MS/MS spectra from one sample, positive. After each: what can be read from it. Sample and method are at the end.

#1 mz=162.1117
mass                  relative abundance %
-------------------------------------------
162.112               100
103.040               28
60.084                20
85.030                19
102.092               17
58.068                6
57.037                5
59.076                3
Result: Tentative composition C7H16NO3+. A better scan would help confirm this. RT 22 s.

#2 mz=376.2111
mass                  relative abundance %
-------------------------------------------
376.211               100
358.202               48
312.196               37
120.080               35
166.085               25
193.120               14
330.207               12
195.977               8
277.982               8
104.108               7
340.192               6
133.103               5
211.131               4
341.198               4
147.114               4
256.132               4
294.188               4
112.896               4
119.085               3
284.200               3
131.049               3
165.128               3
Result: Ion C21H30NO5+, likely [M+H]+ of C21H29NO5; structure open. Confidence 0.82. RT 24 s.
Annotated peaks: 376.211 C21H30NO5+ precursor; 358.202 C21H28NO4+ loss of H2O; 340.192 C21H26NO3+ loss of 2 H2O; 330.207 C20H28NO3+ loss of CH2O2; 312.196 C20H26NO2+ loss of CH2O2 + H2O; 284.200 C19H26NO+ loss of C2H4O4; 165.128 C11H17O+; 131.049 C9H7O+; 120.080 C8H10N+; 119.085 C9H11+; 104.108 C5H14NO+

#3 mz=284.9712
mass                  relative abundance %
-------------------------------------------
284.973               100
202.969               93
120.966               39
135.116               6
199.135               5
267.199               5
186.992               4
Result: Likely inorganic or metal-containing ion. Confidence 0.80. RT 27 s.

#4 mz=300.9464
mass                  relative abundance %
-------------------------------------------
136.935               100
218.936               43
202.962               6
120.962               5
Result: Likely inorganic or metal-containing ion. Confidence 0.80. RT 24 s.

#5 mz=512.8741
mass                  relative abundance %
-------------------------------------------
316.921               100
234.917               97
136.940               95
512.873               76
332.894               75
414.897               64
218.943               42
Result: Likely inorganic or metal-containing ion. Confidence 0.80. RT 25 s.

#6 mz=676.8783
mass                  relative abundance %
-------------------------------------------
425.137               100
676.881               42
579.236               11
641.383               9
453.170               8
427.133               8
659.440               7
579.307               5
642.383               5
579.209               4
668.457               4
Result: Likely inorganic or metal-containing ion. A better scan would help confirm this. Confidence 0.53. RT 29 s.

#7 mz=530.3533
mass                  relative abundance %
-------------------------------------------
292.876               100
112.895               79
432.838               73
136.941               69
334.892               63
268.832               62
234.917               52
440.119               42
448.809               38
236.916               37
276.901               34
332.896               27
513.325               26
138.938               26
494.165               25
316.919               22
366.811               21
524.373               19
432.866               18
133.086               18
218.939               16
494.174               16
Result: Losses from the precursor: NH3 to 513.325. RT 23 s.

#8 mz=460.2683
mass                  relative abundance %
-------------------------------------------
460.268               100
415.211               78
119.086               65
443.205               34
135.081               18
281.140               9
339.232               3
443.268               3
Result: Tentative composition C26H38NO6+. Confidence 0.59. RT 45 s.
Annotated peaks: 460.268 C26H38NO6+ precursor; 415.211 C24H31O6+ loss of C2H7N; 339.232 C23H31O2+ loss of C3H7NO4; 281.140 C15H21O5+ loss of C11H17NO; 135.081 C9H11O+; 119.086 C9H11+

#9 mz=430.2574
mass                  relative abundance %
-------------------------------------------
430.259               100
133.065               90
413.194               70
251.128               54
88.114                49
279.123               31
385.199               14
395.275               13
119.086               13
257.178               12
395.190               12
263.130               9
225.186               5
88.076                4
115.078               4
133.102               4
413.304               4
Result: Losses from the precursor: C2H7N to 385.199. Low-mass fragments fit 119.086 C9H11+. RT 55 s.

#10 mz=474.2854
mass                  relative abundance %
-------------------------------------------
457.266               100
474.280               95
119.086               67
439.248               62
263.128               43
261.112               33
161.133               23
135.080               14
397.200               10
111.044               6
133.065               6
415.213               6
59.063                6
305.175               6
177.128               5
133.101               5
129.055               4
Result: Losses from the precursor: H2O + NH3 to 439.248. Low-mass fragments fit 161.133 C12H17+, 119.086 C9H11+. RT 56 s.

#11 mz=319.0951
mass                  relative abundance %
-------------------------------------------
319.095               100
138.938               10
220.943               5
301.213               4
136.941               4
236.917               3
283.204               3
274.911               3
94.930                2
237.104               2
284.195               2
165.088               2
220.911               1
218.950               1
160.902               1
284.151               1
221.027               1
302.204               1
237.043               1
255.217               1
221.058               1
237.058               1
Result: Tentative composition C15H20KO5+. Another ion of the same compound would help confirm this. RT 29 s.

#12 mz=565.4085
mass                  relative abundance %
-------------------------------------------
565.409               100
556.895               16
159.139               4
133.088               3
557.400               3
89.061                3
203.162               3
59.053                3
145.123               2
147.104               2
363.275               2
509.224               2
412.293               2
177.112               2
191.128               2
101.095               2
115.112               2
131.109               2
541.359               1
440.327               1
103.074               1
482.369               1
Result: Low-mass fragments fit 145.123 C8H17O2+, 89.061 C4H9O2+. Commonly read as 89.061 (polyethylene glycol unit), though other structures fit. RT 46 s.

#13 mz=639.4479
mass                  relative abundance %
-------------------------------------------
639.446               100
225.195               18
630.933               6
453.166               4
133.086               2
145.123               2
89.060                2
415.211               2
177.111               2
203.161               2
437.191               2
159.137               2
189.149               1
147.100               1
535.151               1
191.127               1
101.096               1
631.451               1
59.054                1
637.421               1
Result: Low-mass fragments fit 145.123 C8H17O2+, 89.060 C4H9O2+. RT 38 s.

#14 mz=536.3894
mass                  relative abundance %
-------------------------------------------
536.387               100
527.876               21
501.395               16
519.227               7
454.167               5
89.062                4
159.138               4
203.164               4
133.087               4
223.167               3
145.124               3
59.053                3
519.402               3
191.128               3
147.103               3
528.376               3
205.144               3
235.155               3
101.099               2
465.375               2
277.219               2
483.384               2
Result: Unassigned. RT 50 s.

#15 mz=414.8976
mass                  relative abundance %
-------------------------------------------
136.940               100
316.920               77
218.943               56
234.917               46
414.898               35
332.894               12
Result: Likely inorganic or metal-containing ion. Confidence 0.80. RT 24 s.

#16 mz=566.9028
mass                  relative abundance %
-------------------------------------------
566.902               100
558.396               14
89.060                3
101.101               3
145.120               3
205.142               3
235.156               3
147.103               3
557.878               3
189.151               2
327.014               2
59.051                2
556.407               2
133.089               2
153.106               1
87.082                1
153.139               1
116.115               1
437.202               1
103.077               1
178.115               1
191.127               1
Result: Low-mass fragments fit 153.139 C9H17N2+, 89.060 C4H9O2+. Commonly read as 89.060 (polyethylene glycol unit), though other structures fit. RT 41 s.

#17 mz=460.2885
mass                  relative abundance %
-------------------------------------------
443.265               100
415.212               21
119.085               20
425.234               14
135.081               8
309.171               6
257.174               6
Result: Losses from the precursor: NH3 to 443.265. Low-mass fragments fit 119.085 C9H11+. RT 58 s.

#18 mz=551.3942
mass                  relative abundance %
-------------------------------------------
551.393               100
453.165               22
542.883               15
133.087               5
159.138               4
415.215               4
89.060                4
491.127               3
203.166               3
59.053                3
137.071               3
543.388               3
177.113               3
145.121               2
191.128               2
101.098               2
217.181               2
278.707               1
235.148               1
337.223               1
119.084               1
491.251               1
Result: Low-mass fragments fit 133.087 C6H13O3+, 89.060 C4H9O2+. Commonly read as 133.087 (polyethylene glycol unit), 89.060 (polyethylene glycol unit), though other structures fit. RT 45 s.

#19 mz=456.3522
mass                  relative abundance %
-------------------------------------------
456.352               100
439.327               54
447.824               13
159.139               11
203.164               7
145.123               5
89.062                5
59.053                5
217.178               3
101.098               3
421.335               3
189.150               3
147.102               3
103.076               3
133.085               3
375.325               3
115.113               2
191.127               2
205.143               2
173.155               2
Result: Candidate ion formulas, none certain: C26H50NO3S+ 0.20. Losses from the precursor: NH3 to 439.327. Low-mass fragments fit 159.139 C9H19O2+. RT 37 s.

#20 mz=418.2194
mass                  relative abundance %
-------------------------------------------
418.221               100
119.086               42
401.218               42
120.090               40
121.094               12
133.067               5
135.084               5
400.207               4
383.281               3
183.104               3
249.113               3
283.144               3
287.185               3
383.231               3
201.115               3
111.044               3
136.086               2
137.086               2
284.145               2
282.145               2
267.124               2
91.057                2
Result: Losses from the precursor: H2O to 400.207. Low-mass fragments fit 119.086 C9H11+. RT 40 s.

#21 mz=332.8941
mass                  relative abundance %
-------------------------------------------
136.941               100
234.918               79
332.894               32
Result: Likely inorganic or metal-containing ion. A better scan would help confirm this. Confidence 0.78. RT 27 s.

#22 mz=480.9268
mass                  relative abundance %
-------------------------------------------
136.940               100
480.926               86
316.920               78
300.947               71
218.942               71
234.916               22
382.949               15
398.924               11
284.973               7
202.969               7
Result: Likely inorganic or metal-containing ion. Confidence 0.80. RT 24 s.

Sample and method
Organism: Homo sapiens
Study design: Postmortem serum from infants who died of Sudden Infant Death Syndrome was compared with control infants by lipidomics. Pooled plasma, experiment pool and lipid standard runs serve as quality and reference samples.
Method: positive mode
Clinical group: Sudden Infant Death Syndrome
Material: postmortem serum
Project: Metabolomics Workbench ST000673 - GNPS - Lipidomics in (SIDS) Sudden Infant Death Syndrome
